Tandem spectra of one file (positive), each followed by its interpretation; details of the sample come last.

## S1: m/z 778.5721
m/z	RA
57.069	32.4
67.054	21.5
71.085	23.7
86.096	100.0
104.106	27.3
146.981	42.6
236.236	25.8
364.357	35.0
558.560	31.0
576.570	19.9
Best ion formula, uncertain: C45H81NO7P+. This scan alone may not settle the call. Retention 1039 s.
Peak assignments: 236.236: C16H30N+; 104.106: C5H14NO+; 86.096: C5H12N+; 71.085: C5H11+; 67.054: C5H7+; 57.069: C4H9+

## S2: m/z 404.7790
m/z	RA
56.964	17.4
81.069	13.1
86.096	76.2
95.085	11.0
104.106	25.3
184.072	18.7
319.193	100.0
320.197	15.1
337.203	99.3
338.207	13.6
By mass alone: 104.106 C5H14NO+, 95.085 C7H11+, 86.096 C5H12N+, 81.069 C6H9+. Commonly read as 104.106 (choline), though other structures fit. Formula: undetermined. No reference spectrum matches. Retention 1040 s.

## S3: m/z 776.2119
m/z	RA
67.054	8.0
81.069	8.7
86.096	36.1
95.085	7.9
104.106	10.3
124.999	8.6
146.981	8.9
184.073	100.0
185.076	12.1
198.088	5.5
By mass alone: 104.106 C5H14NO+, 95.085 C7H11+, 86.096 C5H12N+, 81.069 C6H9+, 67.054 C5H7+. Formula: undetermined. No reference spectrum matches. Retention 1040 s.

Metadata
Source: Homo sapiens
Acquired on: Orbitrap Fusion Lumos
Method: C18 HSS T3, positive mode
Extract: cold ethanol protein precipitation
Material: plasma (NIST RM 8231 suite)
Group: suite 3 material C
Dataset: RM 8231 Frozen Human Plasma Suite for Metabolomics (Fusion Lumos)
